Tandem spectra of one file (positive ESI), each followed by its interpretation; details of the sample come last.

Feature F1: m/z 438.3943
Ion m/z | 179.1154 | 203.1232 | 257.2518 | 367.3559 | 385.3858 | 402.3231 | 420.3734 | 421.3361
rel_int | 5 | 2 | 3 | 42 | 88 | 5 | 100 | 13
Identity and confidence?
Composition C27H52NO3+; not identified further. A better scan would help confirm this. Much of the strong signal is not assigned to this ion. Elutes at 1291 s.

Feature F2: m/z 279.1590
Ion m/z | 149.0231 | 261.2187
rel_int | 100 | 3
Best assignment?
C16H23O4+; most likely C16H22O4 as [M+H]+. No structure assigned. Likely class: Benzene and substituted derivatives. Estimated probability 0.99. Elutes at 1300 s.
Peaks: 149.0231 C8H5O3+
Structure candidates for C16H22O4 [M+H]+, most likely first: Dibutyl phthalate, CCCCOC(=O)c1ccccc1C(=O)OCCCC, p=30%; Diisobutyl phthalate, CC(C)COC(=O)c1ccccc1C(=O)OCC(C)C, p=7%; MEHP, CCCCC(CC)COC(=O)c1ccccc1C(=O)O, p=5%; something else, p=58%

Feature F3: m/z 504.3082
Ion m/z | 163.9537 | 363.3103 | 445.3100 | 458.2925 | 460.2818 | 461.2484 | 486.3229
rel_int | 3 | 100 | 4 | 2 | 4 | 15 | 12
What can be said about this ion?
Tentative composition C25H47NO7P+. A better scan would help confirm this. Elutes at 1302 s.

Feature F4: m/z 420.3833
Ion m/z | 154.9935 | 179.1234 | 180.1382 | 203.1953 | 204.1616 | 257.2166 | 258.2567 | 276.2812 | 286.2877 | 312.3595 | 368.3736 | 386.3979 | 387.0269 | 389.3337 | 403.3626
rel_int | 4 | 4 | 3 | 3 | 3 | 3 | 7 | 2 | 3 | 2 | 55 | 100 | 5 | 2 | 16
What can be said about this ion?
Tentative composition C27H50NO2+. Much of the strong signal is not assigned to this ion. Elutes at 1309 s.

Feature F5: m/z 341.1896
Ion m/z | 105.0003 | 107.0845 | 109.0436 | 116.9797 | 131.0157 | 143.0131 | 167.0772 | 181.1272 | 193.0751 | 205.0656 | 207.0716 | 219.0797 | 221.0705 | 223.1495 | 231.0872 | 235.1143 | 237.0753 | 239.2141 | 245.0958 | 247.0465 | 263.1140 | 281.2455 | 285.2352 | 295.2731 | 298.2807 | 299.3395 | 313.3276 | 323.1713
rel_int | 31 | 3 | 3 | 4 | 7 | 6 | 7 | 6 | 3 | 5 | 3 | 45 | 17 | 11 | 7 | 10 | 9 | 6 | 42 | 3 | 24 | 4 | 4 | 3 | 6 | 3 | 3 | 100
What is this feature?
Tentative composition C25H25O+. A better scan would help confirm this. Much of the strong signal is not assigned to this ion. Elutes at 1310 s.

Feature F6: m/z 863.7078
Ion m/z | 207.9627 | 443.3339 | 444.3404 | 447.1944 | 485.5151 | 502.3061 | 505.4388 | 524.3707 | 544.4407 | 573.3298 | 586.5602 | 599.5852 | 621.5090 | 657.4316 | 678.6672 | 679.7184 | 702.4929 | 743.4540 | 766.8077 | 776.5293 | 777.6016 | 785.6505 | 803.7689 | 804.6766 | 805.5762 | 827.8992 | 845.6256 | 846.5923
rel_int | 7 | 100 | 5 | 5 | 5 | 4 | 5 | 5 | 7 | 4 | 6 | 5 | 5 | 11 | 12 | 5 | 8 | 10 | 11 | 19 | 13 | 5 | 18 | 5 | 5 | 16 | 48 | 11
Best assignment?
Tentative composition C54H96NaO6+. This ion alone may not settle the call. Elutes at 1311 s.

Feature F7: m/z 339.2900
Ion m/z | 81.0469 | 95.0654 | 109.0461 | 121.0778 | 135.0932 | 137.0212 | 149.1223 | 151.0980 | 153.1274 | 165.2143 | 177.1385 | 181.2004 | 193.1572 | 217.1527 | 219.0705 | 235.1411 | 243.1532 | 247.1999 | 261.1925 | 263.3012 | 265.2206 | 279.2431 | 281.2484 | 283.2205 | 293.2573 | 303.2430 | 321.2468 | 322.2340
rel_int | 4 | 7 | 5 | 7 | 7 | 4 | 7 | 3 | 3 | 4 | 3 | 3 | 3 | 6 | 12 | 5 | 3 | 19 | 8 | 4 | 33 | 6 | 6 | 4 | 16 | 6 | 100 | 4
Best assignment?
Composition C21H39O3+; not identified further. A better scan would help confirm this. Much of the strong signal is not assigned to this ion. Elutes at 1312 s.

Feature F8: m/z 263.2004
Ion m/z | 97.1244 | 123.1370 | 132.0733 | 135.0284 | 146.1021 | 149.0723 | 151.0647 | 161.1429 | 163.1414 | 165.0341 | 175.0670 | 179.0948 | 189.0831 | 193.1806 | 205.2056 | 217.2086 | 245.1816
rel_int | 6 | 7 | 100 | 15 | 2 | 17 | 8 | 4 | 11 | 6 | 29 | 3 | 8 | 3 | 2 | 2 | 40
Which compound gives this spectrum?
Composition C17H27O2+; not identified further. A better scan would help confirm this. Much of the strong signal is not assigned to this ion. Elutes at 1316 s.

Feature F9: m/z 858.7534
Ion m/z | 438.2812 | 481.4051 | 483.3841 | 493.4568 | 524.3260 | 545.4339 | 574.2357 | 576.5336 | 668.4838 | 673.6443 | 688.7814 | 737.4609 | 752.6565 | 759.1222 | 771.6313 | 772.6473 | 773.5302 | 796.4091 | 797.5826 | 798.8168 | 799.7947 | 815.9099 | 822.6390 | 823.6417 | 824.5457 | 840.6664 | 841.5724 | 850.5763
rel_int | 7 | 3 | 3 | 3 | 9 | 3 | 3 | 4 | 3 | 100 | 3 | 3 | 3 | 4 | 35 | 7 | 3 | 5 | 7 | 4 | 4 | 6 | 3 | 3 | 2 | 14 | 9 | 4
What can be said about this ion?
Tentative composition C54H100NO6+. Estimated probability 0.87. Elutes at 1319 s.
Peaks: 673.6443 C45H85O3+; 772.6473 C48H86NO6+ (loss of C6H14)

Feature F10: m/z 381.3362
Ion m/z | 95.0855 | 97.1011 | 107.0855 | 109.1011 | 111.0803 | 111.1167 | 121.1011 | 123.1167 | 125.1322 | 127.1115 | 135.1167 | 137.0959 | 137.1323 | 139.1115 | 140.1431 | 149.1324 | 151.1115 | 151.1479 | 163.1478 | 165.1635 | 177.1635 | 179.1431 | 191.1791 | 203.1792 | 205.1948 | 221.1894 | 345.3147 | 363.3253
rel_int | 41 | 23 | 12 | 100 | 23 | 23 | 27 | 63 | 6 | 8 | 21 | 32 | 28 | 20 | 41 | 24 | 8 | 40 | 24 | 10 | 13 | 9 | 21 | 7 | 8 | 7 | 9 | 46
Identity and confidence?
C24H45O3+; most likely C24H44O3 as [M+H]+. No structure assigned. Estimated probability 0.80. Elutes at 1322 s.
Peaks: 95.0855 C7H11+; 97.1011 C7H13+; 107.0855 C8H11+; 109.1011 C8H13+; 111.0803 C7H11O+; 111.1167 C8H15+; 121.1011 C9H13+; 123.1167 C9H15+; 125.1322 C9H17+; 127.1115 C8H15O+; 135.1167 C10H15+; 137.0959 C9H13O+; 137.1323 C10H17+; 139.1115 C9H15O+; 149.1324 C11H17+; 151.1115 C10H15O+; 151.1479 C11H19+; 163.1478 C12H19+; 165.1635 C12H21+; 177.1635 C13H21+; 179.1431 C12H19O+; 191.1791 C14H23+; 203.1792 C15H23+; 205.1948 C15H25+; 221.1894 C15H25O+; 345.3147 C24H41O+ (loss of 2 H2O); 363.3253 C24H43O2+ (loss of H2O)

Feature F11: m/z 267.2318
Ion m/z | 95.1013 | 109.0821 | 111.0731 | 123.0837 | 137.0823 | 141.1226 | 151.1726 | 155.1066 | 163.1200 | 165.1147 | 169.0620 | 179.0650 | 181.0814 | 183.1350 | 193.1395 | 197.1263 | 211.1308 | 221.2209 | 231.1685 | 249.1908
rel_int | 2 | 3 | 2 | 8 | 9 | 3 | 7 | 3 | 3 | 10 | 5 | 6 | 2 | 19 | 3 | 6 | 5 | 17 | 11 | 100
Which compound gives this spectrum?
Composition C17H31O2+; not identified further. A better scan would help confirm this. Much of the strong signal is not assigned to this ion. Elutes at 1326 s.

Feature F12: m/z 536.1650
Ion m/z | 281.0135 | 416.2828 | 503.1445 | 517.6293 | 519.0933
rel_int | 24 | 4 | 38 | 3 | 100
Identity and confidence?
Reads as siloxane background ion. A better scan would help confirm this. Estimated probability 0.93. Elutes at 1327 s.

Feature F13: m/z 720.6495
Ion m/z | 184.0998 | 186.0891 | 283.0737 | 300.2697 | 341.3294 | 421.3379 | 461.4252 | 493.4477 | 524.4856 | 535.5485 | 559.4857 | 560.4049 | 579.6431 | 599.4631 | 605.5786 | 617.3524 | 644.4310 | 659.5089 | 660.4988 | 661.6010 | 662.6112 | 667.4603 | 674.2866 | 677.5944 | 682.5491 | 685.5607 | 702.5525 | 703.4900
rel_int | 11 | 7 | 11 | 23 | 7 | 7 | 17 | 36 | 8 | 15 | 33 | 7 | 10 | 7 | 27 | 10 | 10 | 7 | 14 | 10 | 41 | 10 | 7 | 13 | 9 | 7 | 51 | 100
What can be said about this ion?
Tentative composition C45H86NO5+. Elutes at 1330 s.

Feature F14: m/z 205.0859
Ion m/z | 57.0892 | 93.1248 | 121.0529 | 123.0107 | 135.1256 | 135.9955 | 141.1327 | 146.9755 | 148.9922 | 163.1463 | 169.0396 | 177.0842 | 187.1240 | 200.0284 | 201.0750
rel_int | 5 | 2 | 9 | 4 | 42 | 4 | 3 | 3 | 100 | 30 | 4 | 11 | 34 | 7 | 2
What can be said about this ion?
Composition C12H13O3+; not identified further. A better scan would help confirm this. Much of the strong signal is not assigned to this ion. Elutes at 1332 s.

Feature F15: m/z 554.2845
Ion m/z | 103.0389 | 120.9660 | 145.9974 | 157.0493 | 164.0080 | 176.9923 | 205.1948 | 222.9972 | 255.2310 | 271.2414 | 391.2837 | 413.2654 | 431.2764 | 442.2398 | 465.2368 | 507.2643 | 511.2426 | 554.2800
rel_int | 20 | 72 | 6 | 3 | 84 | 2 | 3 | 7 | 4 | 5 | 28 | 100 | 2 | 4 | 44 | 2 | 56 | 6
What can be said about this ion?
C26H46NNaO8P+; most likely C26H46NO8P as [M+Na]+. No structure assigned. Estimated probability 0.80. Elutes at 1338 s.
Peaks: 103.0389 C4H7O3+; 145.9974 C2H6NNaO3P+; 164.0080 C2H8NNaO4P+; 222.9972 C4H9NaO7P+; 271.2414 C20H31+; 413.2654 C24H38NaO4+; 511.2426 C24H41NaO8P+ (loss of C2H5N); 554.2800 precursor

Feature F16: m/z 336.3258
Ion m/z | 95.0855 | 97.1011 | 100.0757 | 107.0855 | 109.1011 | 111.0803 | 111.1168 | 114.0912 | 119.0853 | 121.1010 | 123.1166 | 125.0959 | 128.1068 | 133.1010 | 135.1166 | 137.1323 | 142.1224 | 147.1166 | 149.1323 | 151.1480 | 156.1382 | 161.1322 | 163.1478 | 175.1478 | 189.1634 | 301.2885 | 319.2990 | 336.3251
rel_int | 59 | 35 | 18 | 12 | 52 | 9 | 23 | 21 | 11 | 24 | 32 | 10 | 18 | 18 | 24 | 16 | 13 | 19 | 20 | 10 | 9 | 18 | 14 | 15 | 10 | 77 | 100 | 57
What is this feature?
A weak lead: FA 22:2 amide, C22H41NO, [M+H]+. Estimated probability 0.80. Elutes at 1340 s.
Peaks: 95.0855 C7H11+; 97.1011 C7H13+; 100.0757 C5H10NO+; 107.0855 C8H11+; 109.1011 C8H13+; 111.0803 C7H11O+; 111.1168 C8H15+; 114.0912 C6H12NO+; 119.0853 C9H11+; 121.1010 C9H13+; 123.1166 C9H15+; 125.0959 C8H13O+; 128.1068 C7H14NO+; 133.1010 C10H13+; 135.1166 C10H15+; 137.1323 C10H17+; 142.1224 C8H16NO+; 147.1166 C11H15+; 149.1323 C11H17+; 151.1480 C11H19+; 156.1382 C9H18NO+; 161.1322 C12H17+; 163.1478 C12H19+; 175.1478 C13H19+; 301.2885 C22H37+ (loss of H2O + NH3); 319.2990 C22H39O+ (loss of NH3); 336.3251 precursor

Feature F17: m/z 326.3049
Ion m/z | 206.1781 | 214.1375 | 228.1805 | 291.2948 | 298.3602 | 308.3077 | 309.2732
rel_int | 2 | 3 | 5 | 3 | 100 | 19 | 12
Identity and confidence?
Tentative composition C20H40NO2+. Much of the strong signal is not assigned to this ion. Elutes at 1342 s.

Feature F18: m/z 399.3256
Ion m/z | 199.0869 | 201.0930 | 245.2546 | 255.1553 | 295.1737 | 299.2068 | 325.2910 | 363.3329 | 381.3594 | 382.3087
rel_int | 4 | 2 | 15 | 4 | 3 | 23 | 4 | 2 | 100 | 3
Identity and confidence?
Composition C27H43O2+; not identified further. A better scan would help confirm this. Much of the strong signal is not assigned to this ion. Elutes at 1357 s.

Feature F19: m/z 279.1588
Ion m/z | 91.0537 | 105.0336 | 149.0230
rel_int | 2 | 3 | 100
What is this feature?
C16H23O4+; most likely C16H22O4 as [M+H]+. No structure assigned. Likely class: Benzene and substituted derivatives. Estimated probability 0.99. Elutes at 1363 s.
Peaks: 149.0230 C8H5O3+
Structure candidates for C16H22O4 [M+H]+, most likely first: Dibutyl phthalate, CCCCOC(=O)c1ccccc1C(=O)OCCCC, p=30%; Diisobutyl phthalate, CC(C)COC(=O)c1ccccc1C(=O)OCC(C)C, p=7%; MEHP, CCCCC(CC)COC(=O)c1ccccc1C(=O)O, p=5%; something else, p=58%

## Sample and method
Organism: Homo sapiens
Instrument: LTQ Orbitrap Velos
Time: 0 h
Extract: MPLEx chloroform/methanol, lipid phase
Method: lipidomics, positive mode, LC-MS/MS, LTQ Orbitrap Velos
Treatment: icMERS-CoV infection
Material: primary human airway epithelial cells
Dataset: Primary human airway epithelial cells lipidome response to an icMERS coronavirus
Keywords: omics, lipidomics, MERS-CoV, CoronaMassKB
